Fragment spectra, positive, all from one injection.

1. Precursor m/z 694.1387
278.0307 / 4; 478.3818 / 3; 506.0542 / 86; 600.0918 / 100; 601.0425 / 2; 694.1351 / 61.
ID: Ion formula probably C36H31N3O6P3+. This scan alone may not settle the call. RT = 1681 s

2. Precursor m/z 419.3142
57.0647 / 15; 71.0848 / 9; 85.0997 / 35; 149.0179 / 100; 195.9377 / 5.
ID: Ion formula probably C26H43O4+. Some main peaks are unassigned, so the spectrum may be mixed. RT = 1745 s

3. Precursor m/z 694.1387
214.0456 / 8; 229.0501 / 5; 274.0316 / 8; 506.0653 / 73; 600.1010 / 100 C35H25NO3P3+ (loss of CH6N2O3).
ID: [M+H]+ of C36H30N3O6P3; best candidate, uncertain: c1ccc(OP2(Oc3ccccc3)=NP(Oc3ccccc3)(Oc3ccccc3)=NP(Oc3ccccc3)(Oc3ccccc3)=N2)cc1. This scan alone may not settle the call. RT = 1692 s.
Candidates for C36H30N3O6P3 [M+H]+, with the chance of each: c1ccc(OP2(Oc3ccccc3)=NP(Oc3ccccc3)(Oc3ccccc3)=NP(Oc3ccccc3)(Oc3ccccc3)=N2)cc1 0.54; none of these 0.46

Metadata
Acquired on: 6530A Q-TOF LC/MS
Study design: MS2 spectra of purified schizokinen and its analogues (schizokinen, schizokinen A, N-deoxy-schizokinen, N-deoxy-schizokinen A) were acquired at three collision energies for molecular networking. The runs are standards named by precursor m/z.
Preparation in this study: Standards analysed by LC-MS/MS on an Agilent 6530A Q-TOF with collision energies of 10, 20 and 30 eV.
This injection: material: schizokinen (precursor m/z 421); run type: standard
Project: Schizokinen and its analogues - MS2 - molecular networking
Keywords: Schizokinen derivatives MS2
